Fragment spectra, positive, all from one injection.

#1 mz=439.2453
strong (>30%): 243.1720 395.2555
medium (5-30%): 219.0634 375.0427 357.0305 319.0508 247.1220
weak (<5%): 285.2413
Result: Ion C25H36NaO5+, likely [M+Na]+ of C25H36O5; structure open. (p = 0.84). Observed at 6.8 min.
Ranked candidates for C25H36O5 [M+Na]+: CC(=CCC1(C)C(=O)C(C)=C(O)C(C(=O)O)=C1C)CCC=C(C)CCC1OC1(C)C 0.27; not listed 0.73
Fragment ions: 219.0634 C10H12NaO4+; 243.1720 C15H24NaO+ loss of C10H12O4; 285.2413 C17H33O3+ loss of C8H3NaO2; 395.2555 C24H36NaO3+ loss of CO2

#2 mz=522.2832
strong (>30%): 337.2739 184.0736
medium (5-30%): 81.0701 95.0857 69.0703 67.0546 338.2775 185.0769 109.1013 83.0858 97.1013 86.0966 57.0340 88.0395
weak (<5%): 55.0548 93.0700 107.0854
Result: A weak lead: LPS 18:2, C24H44NO9P, [M+H]+. (p = 0.53). Observed at 6.7 min.
Fragment ions: 55.0548 C4H7+; 57.0340 C3H5O+; 67.0546 C5H7+; 69.0703 C5H9+; 81.0701 C6H9+; 83.0858 C6H11+; 86.0966 C5H12N+; 88.0395 C3H6NO2+; 93.0700 C7H9+; 95.0857 C7H11+; 97.1013 C7H13+; 107.0854 C8H11+; 109.1013 C8H13+; 184.0736 C5H15NO4P+; 337.2739 C21H37O3+ loss of C3H8NO6P

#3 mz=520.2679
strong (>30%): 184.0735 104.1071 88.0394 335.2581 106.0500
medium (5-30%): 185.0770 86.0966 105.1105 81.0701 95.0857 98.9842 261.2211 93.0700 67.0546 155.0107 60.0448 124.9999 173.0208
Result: A weak lead: LPS 18:3, C24H42NO9P, [M+H]+. (p = 0.56). Observed at 6.6 min.
Fragment ions: 60.0448 C2H6NO+; 67.0546 C5H7+; 81.0701 C6H9+; 86.0966 C5H12N+; 88.0394 C3H6NO2+; 93.0700 C7H9+; 95.0857 C7H11+; 98.9842 H4O4P+; 104.1071 C5H14NO+; 106.0500 C3H8NO3+; 124.9999 C2H6O4P+; 155.0107 C3H8O5P+; 173.0208 C3H10O6P+; 184.0735 C5H15NO4P+; 261.2211 C18H29O+; 335.2581 C21H35O3+ loss of C3H8NO6P

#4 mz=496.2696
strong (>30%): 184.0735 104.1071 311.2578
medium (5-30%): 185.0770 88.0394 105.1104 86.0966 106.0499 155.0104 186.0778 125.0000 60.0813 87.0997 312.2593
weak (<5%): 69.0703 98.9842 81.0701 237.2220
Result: A weak lead: LPS 16:1, C22H42NO9P, [M+H]+. (p = 0.55). Observed at 6.6 min.
Fragment ions: 60.0813 C3H10N+; 69.0703 C5H9+; 81.0701 C6H9+; 86.0966 C5H12N+; 88.0394 C3H6NO2+; 98.9842 H4O4P+; 104.1071 C5H14NO+; 106.0499 C3H8NO3+; 125.0000 C2H6O4P+; 155.0104 C3H8O5P+; 184.0735 C5H15NO4P+; 237.2220 C16H29O+; 311.2578 C19H35O3+ loss of C3H8NO6P

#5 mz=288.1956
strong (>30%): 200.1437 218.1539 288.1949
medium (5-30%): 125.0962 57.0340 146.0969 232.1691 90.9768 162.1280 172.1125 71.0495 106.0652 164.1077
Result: Best ion formula, uncertain: C18H26NO2+. A better scan would help confirm this. (p = 0.88). Observed at 6.7 min.
Fragment ions: 57.0340 C3H5O+; 71.0495 C4H7O+; 106.0652 C7H8N+ loss of C11H18O2; 125.0962 C8H13O+ loss of C10H13NO; 146.0969 C10H12N+ loss of C8H14O2; 162.1280 C11H16N+ loss of C7H10O2; 164.1077 C10H14NO+ loss of C8H12O; 172.1125 C12H14N+ loss of C6H12O2; 200.1437 C14H18N+ loss of C4H8O2; 218.1539 C14H20NO+ loss of C4H6O; 232.1691 C15H22NO+ loss of C3H4O; 288.1949 precursor

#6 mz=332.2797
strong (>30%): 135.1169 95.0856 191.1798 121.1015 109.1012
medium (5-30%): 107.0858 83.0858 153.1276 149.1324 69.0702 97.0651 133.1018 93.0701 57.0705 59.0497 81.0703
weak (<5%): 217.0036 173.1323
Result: Ion C18H38NO4+, likely [M+NH4]+ of C18H34O4; structure open. (p = 0.88). Observed at 6.5 min.
Ranked candidates for C18H34O4 [M+NH4]+: CC(C)CC(C)(C#CC(C)(CC(C)C)OCCO)OCCO 0.29; not listed 0.71
Fragment ions: 57.0705 C4H9+; 59.0497 C3H7O+; 69.0702 C5H9+; 81.0703 C6H9+; 83.0858 C6H11+; 93.0701 C7H9+; 95.0856 C7H11+; 97.0651 C6H9O+; 107.0858 C8H11+; 109.1012 C8H13+; 121.1015 C9H13+; 133.1018 C10H13+ loss of C8H25NO4; 135.1169 C10H15+ loss of C8H23NO4; 149.1324 C11H17+ loss of C7H21NO4; 153.1276 C10H17O+ loss of C8H21NO3; 173.1323 C13H17+ loss of C5H21NO4

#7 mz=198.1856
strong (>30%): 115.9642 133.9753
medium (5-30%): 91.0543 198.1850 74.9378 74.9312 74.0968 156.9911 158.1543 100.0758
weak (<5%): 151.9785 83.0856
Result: The ion is C12H24NO+. A better scan would help confirm this. Much of the strong signal is not assigned to this ion. Observed at 6.6 min.

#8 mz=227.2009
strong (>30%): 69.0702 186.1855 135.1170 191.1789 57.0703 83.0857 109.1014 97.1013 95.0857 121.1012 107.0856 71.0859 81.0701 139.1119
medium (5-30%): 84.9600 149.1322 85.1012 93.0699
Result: Losses from the precursor: 2 H2O to 191.1789. Low-mass fragments fit 139.1119 C9H15O+, 109.1014 C8H13+, 97.1013 C7H13+, 95.0857 C7H11+, 85.1012 C6H13+, 83.0857 C6H11+, 81.0701 C6H9+, 71.0859 C5H11+, 69.0702 C5H9+, 57.0703 C4H9+. Formula: undetermined. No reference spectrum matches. Observed at 6.7 min.

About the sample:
Organism: Escherichia coli
Acquired on: Q Exactive
Preparation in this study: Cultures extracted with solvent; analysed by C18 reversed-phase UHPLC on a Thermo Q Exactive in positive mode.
Method: C18 RP-UHPLC positive, Q Exactive
Study: cheese cultures - Jan 2018
Tags: cheese, bacteria, fungi, untargeted
Accession: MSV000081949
